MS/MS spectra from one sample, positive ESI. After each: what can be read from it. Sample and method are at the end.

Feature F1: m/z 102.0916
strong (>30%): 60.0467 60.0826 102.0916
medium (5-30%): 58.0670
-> Ion formula probably C5H12NO+. It comes off at 3.8 min.

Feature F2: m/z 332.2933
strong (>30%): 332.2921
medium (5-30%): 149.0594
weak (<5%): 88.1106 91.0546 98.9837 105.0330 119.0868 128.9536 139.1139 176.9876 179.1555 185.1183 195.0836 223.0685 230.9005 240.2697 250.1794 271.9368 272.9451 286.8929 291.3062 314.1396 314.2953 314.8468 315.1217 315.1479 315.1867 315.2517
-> Ion formula probably C20H39NNaO+. Another ion of the same compound would help confirm this. It comes off at 3.6 min.

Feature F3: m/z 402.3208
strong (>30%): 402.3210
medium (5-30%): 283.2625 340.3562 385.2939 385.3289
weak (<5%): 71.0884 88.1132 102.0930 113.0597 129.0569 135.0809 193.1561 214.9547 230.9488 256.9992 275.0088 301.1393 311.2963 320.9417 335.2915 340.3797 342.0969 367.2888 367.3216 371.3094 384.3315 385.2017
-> Ion formula probably C22H44NO5+. The call may need more than this one scan. (p = 0.62). It comes off at 3.9 min.
Peak assignments: m/z 402.3210 C22H44NO5+ (precursor); m/z 385.2939 C22H41O5+; m/z 311.2963 C20H39O2+; m/z 283.2625 C18H35O2+; m/z 135.0809 C9H11O+; m/z 113.0597 C6H9O2+

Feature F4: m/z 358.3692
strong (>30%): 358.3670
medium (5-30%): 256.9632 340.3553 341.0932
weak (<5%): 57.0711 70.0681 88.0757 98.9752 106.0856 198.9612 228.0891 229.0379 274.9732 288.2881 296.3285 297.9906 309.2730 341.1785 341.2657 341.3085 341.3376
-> Ion formula probably C22H48NO2+. It comes off at 3.5 min.

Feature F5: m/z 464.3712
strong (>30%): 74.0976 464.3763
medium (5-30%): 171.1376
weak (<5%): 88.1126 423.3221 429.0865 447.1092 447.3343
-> Ion formula probably C28H50NO4+. A better scan would help confirm this. It comes off at 3.6 min.

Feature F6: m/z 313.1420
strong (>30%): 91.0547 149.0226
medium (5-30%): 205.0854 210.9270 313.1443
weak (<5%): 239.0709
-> Likely Benzyl butyl phthalate, CCCCOC(=O)c1ccccc1C(=O)OCc1ccccc1 or a close isomer (C19H20O4, [M+H]+). Class: Benzene and substituted derivatives. (p = 0.81). It comes off at 4.2 min.
Peak assignments: m/z 313.1443 C19H21O4+ (precursor); m/z 239.0709 C15H11O3+; m/z 205.0854 C12H13O3+; m/z 149.0226 C8H5O3+; m/z 91.0547 C7H7+
Chance of each structure for C19H20O4 [M+H]+: 0.45 Benzyl butyl phthalate, CCCCOC(=O)c1ccccc1C(=O)OCc1ccccc1; 0.55 other

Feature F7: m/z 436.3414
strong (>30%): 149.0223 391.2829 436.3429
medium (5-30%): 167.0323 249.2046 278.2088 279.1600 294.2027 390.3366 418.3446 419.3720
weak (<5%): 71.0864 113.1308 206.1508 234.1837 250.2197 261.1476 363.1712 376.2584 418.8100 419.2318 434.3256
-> Ion formula probably C26H46NO4+. Class: Benzene and substituted derivatives. (p = 0.77). It comes off at 3.9 min.
Peak assignments: m/z 436.3429 C26H46NO4+ (precursor); m/z 391.2829 C24H39O4+; m/z 390.3366 C25H44NO2+; m/z 279.1600 C16H23O4+; m/z 249.2046 C13H29O4+; m/z 149.0223 C8H5O3+

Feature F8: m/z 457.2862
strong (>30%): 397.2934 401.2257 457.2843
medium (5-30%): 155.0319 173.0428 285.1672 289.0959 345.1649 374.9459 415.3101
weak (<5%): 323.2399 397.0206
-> Ion formula probably C28H42O3P+. A better scan would help confirm this. It comes off at 3.8 min.

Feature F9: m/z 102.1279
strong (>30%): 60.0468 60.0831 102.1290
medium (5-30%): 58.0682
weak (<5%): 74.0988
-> Ion formula probably C6H16N+. It comes off at 3.4 min.

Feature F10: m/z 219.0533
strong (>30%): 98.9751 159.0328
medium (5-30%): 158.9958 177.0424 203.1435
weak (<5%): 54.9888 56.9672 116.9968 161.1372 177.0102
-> Likely metal adduct ion. (p = 0.60). It comes off at 3.4 min.

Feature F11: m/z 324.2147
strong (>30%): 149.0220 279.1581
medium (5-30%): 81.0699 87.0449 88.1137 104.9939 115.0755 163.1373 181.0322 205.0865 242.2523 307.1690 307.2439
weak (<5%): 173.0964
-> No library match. Tentative formulas, best first: C18H30NO4+ 0.16. Small ions: 87.0449 C4H7O2+, 81.0699 C6H9+. It comes off at 3.4 min.

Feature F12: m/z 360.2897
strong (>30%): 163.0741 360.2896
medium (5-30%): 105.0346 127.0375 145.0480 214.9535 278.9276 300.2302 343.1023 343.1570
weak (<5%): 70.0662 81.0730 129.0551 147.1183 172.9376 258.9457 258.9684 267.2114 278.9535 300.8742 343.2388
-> Ion formula probably C23H38NO2+. (p = 0.80). It comes off at 3.8 min.
Peak assignments: m/z 360.2896 C23H38NO2+ (precursor); m/z 300.2302 C20H30NO+; m/z 267.2114 C20H27+; m/z 163.0741 C10H11O2+

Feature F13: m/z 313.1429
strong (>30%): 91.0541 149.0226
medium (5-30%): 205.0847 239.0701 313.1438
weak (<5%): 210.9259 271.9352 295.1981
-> Likely Benzyl butyl phthalate, CCCCOC(=O)c1ccccc1C(=O)OCc1ccccc1 or a close isomer (C19H20O4, [M+H]+). Class: Benzene and substituted derivatives. (p = 0.81). It comes off at 3.4 min.
Peak assignments: m/z 313.1438 C19H21O4+ (precursor); m/z 239.0701 C15H11O3+; m/z 205.0847 C12H13O3+; m/z 149.0226 C8H5O3+; m/z 91.0541 C7H7+
Chance of each structure for C19H20O4 [M+H]+: 0.45 Benzyl butyl phthalate, CCCCOC(=O)c1ccccc1C(=O)OCc1ccccc1; 0.55 other

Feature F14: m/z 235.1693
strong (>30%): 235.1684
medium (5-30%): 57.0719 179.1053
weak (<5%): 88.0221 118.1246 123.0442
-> Tentatively 3,5-Ditert-butyl-4-hydroxybenzaldehyde, CC(C)(C)c1cc(C=O)cc(C(C)(C)C)c1O or a related isomer (C15H22O2, [M+H]+). (p = 0.59). It comes off at 3.4 min.
Peak assignments: m/z 235.1684 C15H23O2+ (precursor); m/z 179.1053 C11H15O2+; m/z 123.0442 C7H7O2+
Chance of each structure for C15H22O2 [M+H]+: 0.44 3,5-Ditert-butyl-4-hydroxybenzaldehyde, CC(C)(C)c1cc(C=O)cc(C(C)(C)C)c1O; 0.06 3,5-Di-tert-butylsalicylaldehyde, CC(C)(C)c1cc(C=O)c(O)c(C(C)(C)C)c1; 0.50 other

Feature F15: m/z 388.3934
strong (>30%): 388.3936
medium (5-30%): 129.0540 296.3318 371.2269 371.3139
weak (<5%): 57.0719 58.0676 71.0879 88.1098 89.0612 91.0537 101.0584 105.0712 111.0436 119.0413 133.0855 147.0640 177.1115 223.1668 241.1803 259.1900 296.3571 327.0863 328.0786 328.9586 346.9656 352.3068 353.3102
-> The ion is C27H50N+. It comes off at 3.4 min.

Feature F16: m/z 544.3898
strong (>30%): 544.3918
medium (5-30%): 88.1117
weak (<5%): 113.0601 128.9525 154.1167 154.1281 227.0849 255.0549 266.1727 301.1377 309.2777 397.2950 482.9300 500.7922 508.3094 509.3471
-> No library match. Formula: undetermined. Small ions: 113.0601 C6H9O2+, 88.1117 C5H14N+. It comes off at 3.8 min.

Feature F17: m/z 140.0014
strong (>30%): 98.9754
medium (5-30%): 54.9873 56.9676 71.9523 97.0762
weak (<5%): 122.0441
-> Likely inorganic or metal-containing ion. (p = 0.80). It comes off at 3.4 min.

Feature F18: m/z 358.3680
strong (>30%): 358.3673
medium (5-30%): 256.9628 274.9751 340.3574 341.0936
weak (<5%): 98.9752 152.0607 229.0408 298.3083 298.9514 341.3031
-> Ion formula probably C22H48NO2+. It comes off at 4.3 min.

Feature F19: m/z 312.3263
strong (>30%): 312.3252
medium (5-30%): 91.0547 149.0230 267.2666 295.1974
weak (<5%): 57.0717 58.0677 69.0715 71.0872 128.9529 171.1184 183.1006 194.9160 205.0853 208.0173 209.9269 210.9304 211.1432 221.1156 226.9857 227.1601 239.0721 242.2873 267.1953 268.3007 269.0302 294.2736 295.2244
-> Ion formula probably C20H42NO+. It comes off at 3.8 min.

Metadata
Sample origin: Homo sapiens
Sample: genotype: GCKR P446L variant overexpression; method: QTOF positive mode; dose: 200 uM; time: 24 h; treatment: oleic acid; medium: delipidated serum DMEM; strain: Huh7 Lok cell line; material: cells
Study: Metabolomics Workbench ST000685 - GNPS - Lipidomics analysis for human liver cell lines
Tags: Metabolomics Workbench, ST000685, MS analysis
